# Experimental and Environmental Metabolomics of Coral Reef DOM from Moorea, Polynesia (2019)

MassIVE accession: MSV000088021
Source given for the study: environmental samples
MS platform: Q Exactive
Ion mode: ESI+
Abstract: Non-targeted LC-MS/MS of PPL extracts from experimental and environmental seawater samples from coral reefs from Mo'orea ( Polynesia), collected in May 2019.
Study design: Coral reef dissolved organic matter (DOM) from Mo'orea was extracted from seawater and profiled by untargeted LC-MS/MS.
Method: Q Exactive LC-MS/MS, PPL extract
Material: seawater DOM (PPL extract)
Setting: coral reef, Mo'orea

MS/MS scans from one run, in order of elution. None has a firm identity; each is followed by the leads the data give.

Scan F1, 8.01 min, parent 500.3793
81.070 -> I=3
97.065 -> I=5 = C6H9O+
99.081 -> I=7 = C6H11O+
101.096 -> I=6 = C6H13O+
115.075 -> I=25 = C6H11O2+
117.091 -> I=100 = C6H13O2+
146.081 -> I=6
157.123 -> I=3
175.133 -> I=49 = C9H19O3+
192.138 -> I=2
233.175 -> I=21 = C12H25O4+
251.186 -> I=3
291.217 -> I=6
483.353 -> I=8 = C24H51O9+
Assignment: Likely PPG (8), CC(O)COC(C)COC(C)COC(C)COC(C)COC(C)COC(C)COC(C)CO (C24H50O9, [M+NH4]+). Likely class: Organooxygen compounds.
Possible structures for C24H50O9 [M+NH4]+ (probability): PPG (8), CC(O)COC(C)COC(C)COC(C)COC(C)COC(C)COC(C)COC(C)CO 0.76; OCCCOCCCOCCCOCCCOCCCOCCCOCCCOCCCO 0.05; CC(O)COC(C)COC(C)COC(C)COCC(C)OCC(C)OCC(C)OCC(C)O 0.04; not listed 0.15

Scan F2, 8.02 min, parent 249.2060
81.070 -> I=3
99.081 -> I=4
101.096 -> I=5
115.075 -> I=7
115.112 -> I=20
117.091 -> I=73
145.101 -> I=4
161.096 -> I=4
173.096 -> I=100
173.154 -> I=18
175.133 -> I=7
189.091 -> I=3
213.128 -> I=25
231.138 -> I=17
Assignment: Likely formula C13H28O4 ([M+H]+, ion C13H29O4+). Some main peaks are unassigned, so the spectrum may be mixed.

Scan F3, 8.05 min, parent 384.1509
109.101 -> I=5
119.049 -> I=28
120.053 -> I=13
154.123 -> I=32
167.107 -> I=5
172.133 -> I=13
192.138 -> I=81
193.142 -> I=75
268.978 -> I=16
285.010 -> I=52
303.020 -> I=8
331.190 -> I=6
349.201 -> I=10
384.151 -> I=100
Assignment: Likely siloxane background ion. This scan alone may not settle the call.

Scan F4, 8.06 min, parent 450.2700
83.086 -> I=7 = C6H11+
97.101 -> I=28 = C7H13+
107.086 -> I=9 = C8H11+
125.096 -> I=43 = C8H13O+
135.080 -> I=6 = C9H11O+
143.107 -> I=3
153.091 -> I=6 = C9H13O2+
171.102 -> I=15 = C9H15O3+
189.112 -> I=43 = C9H17O4+
227.128 -> I=100 = C12H19O4+
245.138 -> I=45 = C12H21O5+
397.223 -> I=19 = C21H33O7+
414.984 -> I=6
415.233 -> I=57 = C21H35O8+
Assignment: Tentative composition C21H40NO9+.

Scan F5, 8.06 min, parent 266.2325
75.100 -> I=3
99.080 -> I=7 = C6H11O+
101.096 -> I=27 = C6H13O+
115.075 -> I=5 = C6H11O2+
115.112 -> I=24 = C7H15O+
117.091 -> I=100 = C6H13O2+
157.122 -> I=3
173.096 -> I=8
173.154 -> I=56 = C10H21O2+
175.133 -> I=22
213.127 -> I=3
231.138 -> I=5
231.196 -> I=3
249.206 -> I=70 = C13H29O4+
Assignment: Tentatively Tri(propylene glycol) butyl ether, CCCCOCC(C)OCC(C)OCC(C)O (C13H28O4, [M+NH4]+).
Possible structures for C13H28O4 [M+NH4]+ (probability): Tri(propylene glycol) butyl ether, CCCCOCC(C)OCC(C)OCC(C)O 0.68; 3-[3-(3-butoxypropoxy)propoxy]propan-1-ol, CCCCOCCCOCCCOCCCO 0.08; not listed 0.24

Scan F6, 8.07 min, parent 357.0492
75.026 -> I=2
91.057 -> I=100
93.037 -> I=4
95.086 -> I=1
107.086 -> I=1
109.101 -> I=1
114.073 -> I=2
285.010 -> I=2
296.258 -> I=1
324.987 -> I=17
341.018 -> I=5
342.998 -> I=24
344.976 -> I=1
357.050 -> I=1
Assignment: Tentative formulas, best first: C15H18ClN2O2S2+ (58% of fragment height). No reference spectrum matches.

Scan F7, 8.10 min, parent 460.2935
85.101 -> I=13 = C6H13+
89.060 -> I=87 = C4H9O2+
97.101 -> I=3
99.117 -> I=2
107.070 -> I=6 = C4H11O3+
107.085 -> I=2
111.117 -> I=2
123.080 -> I=2
133.086 -> I=40 = C6H13O3+
151.097 -> I=6 = C6H15O4+
177.112 -> I=10 = C8H17O4+
195.123 -> I=39 = C8H19O5+
257.248 -> I=5 = C16H33O2+
363.311 -> I=100 = C20H43O5+
Assignment: Likely CCCCCCCCCCCCOCCOCCOCCOCCOS(=O)(=O)O or a close isomer (C20H42O8S, [M+NH4]+). Likely class: Organic sulfuric acids and derivatives.
Possible structures for C20H42O8S [M+NH4]+ (probability): CCCCCCCCCCCCOCCOCCOCCOCCOS(=O)(=O)O 0.75; not listed 0.25

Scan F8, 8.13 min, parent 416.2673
85.101 -> I=15 = C6H13+
89.060 -> I=100 = C4H9O2+
93.070 -> I=3
95.086 -> I=4 = C7H11+
97.101 -> I=4
107.070 -> I=6 = C4H11O3+
107.086 -> I=5 = C8H11+
109.065 -> I=3
133.086 -> I=35 = C6H13O3+
149.096 -> I=3
151.097 -> I=94 = C6H15O4+
257.247 -> I=5 = C16H33O2+
319.285 -> I=91 = C18H39O4+
381.166 -> I=3
Assignment: [M+NH4]+ of C18H38O7S; a weak lead is 2-[2-(2-dodecoxyethoxy)ethoxy]ethyl hydrogen sulfate, CCCCCCCCCCCCOCCOCCOCCOS(=O)(=O)O or something close to it. Likely class: Organic sulfuric acids and derivatives.
Possible structures for C18H38O7S [M+NH4]+ (probability): 2-[2-(2-dodecoxyethoxy)ethoxy]ethyl hydrogen sulfate, CCCCCCCCCCCCOCCOCCOCCOS(=O)(=O)O 0.47; not listed 0.53

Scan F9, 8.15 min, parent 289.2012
81.070 -> I=10 = C6H9+
83.049 -> I=17 = C5H7O+
83.086 -> I=52 = C6H11+
95.086 -> I=10 = C7H11+
101.060 -> I=97 = C5H9O2+
111.044 -> I=77 = C6H7O2+
125.133 -> I=9 = C9H17+
129.055 -> I=100 = C6H9O3+
133.101 -> I=8 = C10H13+
147.065 -> I=79 = C6H11O4+
235.170 -> I=14 = C15H23O2+
253.180 -> I=47 = C15H25O3+
271.133 -> I=9
271.191 -> I=12 = C15H27O4+
Assignment: [M+H]+ of C15H28O5; a weak lead is 6-(9-hydroxynonoxy)-6-oxohexanoic acid, O=C(O)CCCCC(=O)OCCCCCCCCCO or something close to it.
Possible structures for C15H28O5 [M+H]+ (probability): 6-(9-hydroxynonoxy)-6-oxohexanoic acid, O=C(O)CCCCC(=O)OCCCCCCCCCO 0.37; not listed 0.63

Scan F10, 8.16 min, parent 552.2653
87.044 -> I=42 = C4H7O2+
89.060 -> I=1
105.055 -> I=7 = C4H9O3+
155.070 -> I=100 = C8H11O3+
173.081 -> I=24 = C8H13O4+
191.092 -> I=13 = C8H15O5+
241.107 -> I=11 = C12H17O5+
259.118 -> I=29 = C12H19O6+
277.128 -> I=9 = C12H21O7+
345.155 -> I=13 = C16H25O8+
363.165 -> I=8 = C16H27O9+
431.192 -> I=2
449.202 -> I=2
Assignment: Likely CC(O)CC(=O)OC(C)CC(=O)OC(C)CC(=O)OC(C)CC(=O)OC(C)CC(=O)OC(C)CC(=O)O (C24H38O13, [M+NH4]+).
Possible structures for C24H38O13 [M+NH4]+ (probability): CC(O)CC(=O)OC(C)CC(=O)OC(C)CC(=O)OC(C)CC(=O)OC(C)CC(=O)OC(C)CC(=O)O 0.76; not listed 0.24

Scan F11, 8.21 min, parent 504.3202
85.101 -> I=16 = C6H13+
89.060 -> I=96 = C4H9O2+
97.102 -> I=5 = C7H13+
99.044 -> I=4
129.073 -> I=5 = C7H13S+
133.086 -> I=55 = C6H13O3+
151.097 -> I=5 = C6H15O4+
158.154 -> I=4
177.112 -> I=11 = C8H17O4+
195.123 -> I=5 = C8H19O5+
239.149 -> I=25 = C10H23O6+
257.248 -> I=8 = C16H33O2+
301.275 -> I=4 = C18H37O3+
407.337 -> I=100 = C22H47O6+
Assignment: Likely C12-alkyl-5-ethoxy-sulfate, CCCCCCCCCCCCOCCOCCOCCOCCOCCOS(=O)(=O)O or a close isomer (C22H46O9S, [M+NH4]+). Likely class: Organic sulfuric acids and derivatives.
Possible structures for C22H46O9S [M+NH4]+ (probability): C12-alkyl-5-ethoxy-sulfate, CCCCCCCCCCCCOCCOCCOCCOCCOCCOS(=O)(=O)O 0.73; not listed 0.27

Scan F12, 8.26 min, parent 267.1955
95.086 -> I=21 = C7H11+
115.112 -> I=40 = C7H15O+
116.115 -> I=42
119.086 -> I=30 = C9H11+
133.101 -> I=24 = C10H13+
147.117 -> I=23 = C11H15+
173.133 -> I=22 = C13H17+
173.154 -> I=25 = C10H21O2+
174.157 -> I=69
189.164 -> I=49 = C14H21+
207.175 -> I=40 = C14H23O+
231.175 -> I=72 = C16H23O+
249.185 -> I=100 = C16H25O2+
250.210 -> I=64
Assignment: Likely formula C16H26O3 ([M+H]+, ion C16H27O3+).

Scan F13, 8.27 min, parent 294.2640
95.086 -> I=7 = C7H11+
99.044 -> I=11 = C5H7O2+
107.086 -> I=8 = C8H11+
115.112 -> I=75 = C7H15O+
117.091 -> I=23 = C6H13O2+
140.107 -> I=9
157.050 -> I=26
171.138 -> I=15
173.154 -> I=87
231.138 -> I=8
249.206 -> I=100 = C13H29O4+
259.134 -> I=8
259.170 -> I=7
277.144 -> I=10
Assignment: Likely formula C15H32O4 ([M+NH4]+, ion C15H36NO4+).
Possible structures for C15H32O4 [M+NH4]+ (probability): 1-[2-[2-(2-ethoxypropoxy)propoxy]propoxy]butane, CCCCOCC(C)OCC(C)OCC(C)OCC 0.11; not listed 0.89

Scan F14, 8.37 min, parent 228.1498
81.070 -> I=41 = C6H9+
83.086 -> I=37 = C6H11+
93.070 -> I=12 = C7H9+
95.086 -> I=100 = C7H11+
97.101 -> I=28 = C7H13+
109.101 -> I=64 = C8H13+
111.081 -> I=11
119.086 -> I=19 = C9H11+
133.101 -> I=23 = C10H13+
147.117 -> I=13 = C11H15+
151.148 -> I=11
175.148 -> I=73
193.159 -> I=32
211.169 -> I=11
Assignment: Tentative composition C14H18N3+.

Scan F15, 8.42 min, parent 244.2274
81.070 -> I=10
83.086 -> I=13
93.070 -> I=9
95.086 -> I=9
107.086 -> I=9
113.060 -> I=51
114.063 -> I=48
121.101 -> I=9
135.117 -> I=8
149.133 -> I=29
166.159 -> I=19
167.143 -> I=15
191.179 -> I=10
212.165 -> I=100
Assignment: Composition C14H30NO2+; not identified further. This scan alone may not settle the call. Some main peaks are unassigned, so the spectrum may be mixed.

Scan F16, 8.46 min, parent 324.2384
95.086 -> I=52 = C7H11+
103.039 -> I=14 = C4H7O3+
103.075 -> I=31 = C5H11O2+
123.081 -> I=20 = C8H11O+
137.096 -> I=6 = C9H13O+
141.091 -> I=16 = C8H13O2+
155.107 -> I=7 = C9H15O2+
167.107 -> I=24 = C10H15O2+
185.117 -> I=100
199.133 -> I=66
229.143 -> I=19 = C12H21O4+
243.159 -> I=16 = C13H23O4+
261.169 -> I=12 = C13H25O5+
289.180 -> I=6
Assignment: Likely formula C15H30O6 ([M+NH4]+, ion C15H34NO6+).

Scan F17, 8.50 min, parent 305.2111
85.065 -> I=29 = C5H9O+
93.070 -> I=35 = C7H9+
95.086 -> I=26 = C7H11+
119.086 -> I=25 = C9H11+
161.096 -> I=31 = C11H13O+
171.117 -> I=21 = C13H15+
217.159 -> I=38 = C15H21O+
227.179 -> I=20 = C17H23+
245.190 -> I=33 = C17H25O+
269.191 -> I=44 = C19H25O+
287.064 -> I=46
287.166 -> I=23
287.202 -> I=100 = C19H27O2+
305.212 -> I=20 = C19H29O3+ (precursor)
Assignment: Likely formula C19H28O3 ([M+H]+, ion C19H29O3+).

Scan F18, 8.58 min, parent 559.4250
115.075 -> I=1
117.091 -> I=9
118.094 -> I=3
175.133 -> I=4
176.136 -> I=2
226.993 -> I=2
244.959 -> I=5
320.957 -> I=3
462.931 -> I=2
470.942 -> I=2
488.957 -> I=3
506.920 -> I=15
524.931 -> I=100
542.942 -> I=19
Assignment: Composition C27H60NO10+; not identified further. What was isolated is the M+1 isotope of that ion.

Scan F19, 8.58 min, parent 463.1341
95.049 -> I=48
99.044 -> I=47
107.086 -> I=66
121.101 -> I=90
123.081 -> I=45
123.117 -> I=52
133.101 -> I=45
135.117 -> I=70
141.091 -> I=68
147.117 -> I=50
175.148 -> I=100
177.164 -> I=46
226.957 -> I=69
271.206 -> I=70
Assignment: By mass alone: 147.117 C11H15+, 141.091 C8H13O2+, 135.117 C10H15+, 133.101 C10H13+, 123.117 C9H15+, 123.081 C8H11O+, 121.101 C9H13+, 107.086 C8H11+, 99.044 C5H7O2+, 95.049 C6H7O+. No formula scored well. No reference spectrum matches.

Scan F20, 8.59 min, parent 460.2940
83.086 -> I=1
85.101 -> I=12 = C6H13+
89.060 -> I=81 = C4H9O2+
97.101 -> I=2
99.044 -> I=1
99.117 -> I=1
107.070 -> I=5 = C4H11O3+
111.117 -> I=2
133.086 -> I=37 = C6H13O3+
151.097 -> I=5 = C6H15O4+
177.112 -> I=9 = C8H17O4+
195.123 -> I=36 = C8H19O5+
257.248 -> I=4 = C16H33O2+
363.311 -> I=100 = C20H43O5+
Assignment: Likely CCCCCCCCCCCCOCCOCCOCCOCCOS(=O)(=O)O or a close isomer (C20H42O8S, [M+NH4]+). Likely class: Organic sulfuric acids and derivatives.
Possible structures for C20H42O8S [M+NH4]+ (probability): CCCCCCCCCCCCOCCOCCOCCOCCOS(=O)(=O)O 0.75; not listed 0.25

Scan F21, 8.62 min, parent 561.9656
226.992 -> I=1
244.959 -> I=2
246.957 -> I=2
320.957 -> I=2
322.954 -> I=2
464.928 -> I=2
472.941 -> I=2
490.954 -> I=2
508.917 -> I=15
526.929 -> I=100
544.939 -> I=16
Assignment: Likely inorganic or metal-containing ion.

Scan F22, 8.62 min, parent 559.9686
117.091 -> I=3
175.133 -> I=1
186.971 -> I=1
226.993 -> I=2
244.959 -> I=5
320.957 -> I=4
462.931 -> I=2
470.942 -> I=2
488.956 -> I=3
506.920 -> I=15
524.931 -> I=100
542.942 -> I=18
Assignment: Likely inorganic or metal-containing ion.

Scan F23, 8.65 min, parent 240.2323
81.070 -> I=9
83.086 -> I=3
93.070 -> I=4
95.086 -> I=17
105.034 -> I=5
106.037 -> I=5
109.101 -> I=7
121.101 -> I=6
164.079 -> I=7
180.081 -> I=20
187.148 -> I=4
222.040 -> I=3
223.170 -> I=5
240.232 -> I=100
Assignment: Tentative composition C15H30NO+.

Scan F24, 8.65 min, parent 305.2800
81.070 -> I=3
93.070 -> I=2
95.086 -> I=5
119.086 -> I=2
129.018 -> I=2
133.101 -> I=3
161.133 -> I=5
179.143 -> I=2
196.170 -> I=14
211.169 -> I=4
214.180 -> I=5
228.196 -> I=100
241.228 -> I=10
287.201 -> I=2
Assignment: By mass alone: 95.086 C7H11+. Tentative formulas, best first: C16H37N2O3+ (69% of fragment height). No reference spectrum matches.

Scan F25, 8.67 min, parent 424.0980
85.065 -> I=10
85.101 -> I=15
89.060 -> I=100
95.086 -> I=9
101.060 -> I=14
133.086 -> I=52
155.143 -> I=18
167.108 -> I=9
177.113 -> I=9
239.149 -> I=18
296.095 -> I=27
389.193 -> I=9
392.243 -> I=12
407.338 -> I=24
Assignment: By mass alone: 155.143 C10H19O+, 133.086 C6H13O3+, 101.060 C5H9O2+, 95.086 C7H11+, 89.060 C4H9O2+, 85.101 C6H13+, 85.065 C5H9O+. Possible markers: 133.086 (polyethylene glycol unit), 89.060 (polyethylene glycol unit). Tentative formulas, best first: C13H24NNaO11P+ (79% of fragment height). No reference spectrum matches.

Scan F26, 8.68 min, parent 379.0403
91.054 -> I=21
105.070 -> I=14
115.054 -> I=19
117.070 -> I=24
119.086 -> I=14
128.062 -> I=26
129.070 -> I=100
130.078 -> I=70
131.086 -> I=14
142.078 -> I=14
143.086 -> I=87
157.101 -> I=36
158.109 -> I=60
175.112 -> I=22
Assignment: By mass alone: 157.101 C12H13+, 143.086 C11H11+, 131.086 C10H11+, 129.070 C10H9+, 119.086 C9H11+, 117.070 C9H9+, 115.054 C9H7+, 105.070 C8H9+, 91.054 C7H7+. Possible markers: 91.054 (benzyl or tropylium). Tentative formulas, best first: C15H16BrN4O3+ (100% of fragment height). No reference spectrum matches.

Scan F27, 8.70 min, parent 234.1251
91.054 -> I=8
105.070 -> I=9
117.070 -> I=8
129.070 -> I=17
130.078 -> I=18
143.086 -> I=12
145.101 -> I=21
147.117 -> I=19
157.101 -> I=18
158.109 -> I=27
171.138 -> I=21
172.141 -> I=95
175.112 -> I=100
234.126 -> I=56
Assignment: By mass alone: 171.138 C10H19O2+, 157.101 C12H13+, 145.101 C11H13+, 143.086 C11H11+, 129.070 C10H9+, 117.070 C9H9+, 105.070 C8H9+, 91.054 C7H7+. No formula scored well. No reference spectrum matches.

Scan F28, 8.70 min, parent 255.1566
81.070 -> I=4 = C6H9+
93.070 -> I=11 = C7H9+
95.086 -> I=5 = C7H11+
107.086 -> I=8 = C8H11+
109.101 -> I=7 = C8H13+
121.101 -> I=5 = C9H13+
135.081 -> I=8 = C9H11O+
139.075 -> I=3 = C8H11O2+
149.133 -> I=3 = C11H17+
163.076 -> I=5
195.138 -> I=19 = C12H19O2+
209.097 -> I=4
237.186 -> I=4
255.157 -> I=100 = C12H24NaO4+ (precursor)
Assignment: Likely formula C12H24O4 ([M+Na]+, ion C12H24NaO4+).

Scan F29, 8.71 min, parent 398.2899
129.070 -> I=78 = C10H9+
130.077 -> I=52 = C10H10+•
132.084 -> I=35
143.086 -> I=77 = C11H11+
144.089 -> I=43
145.092 -> I=47
154.123 -> I=47 = C9H16NO+
157.101 -> I=39 = C12H13+
158.109 -> I=99 = C12H14+•
159.111 -> I=52
160.116 -> I=100
257.190 -> I=64
299.201 -> I=89 = C20H27O2+
317.211 -> I=41 = C20H29O3+
Assignment: Tentative composition C22H40NO5+.
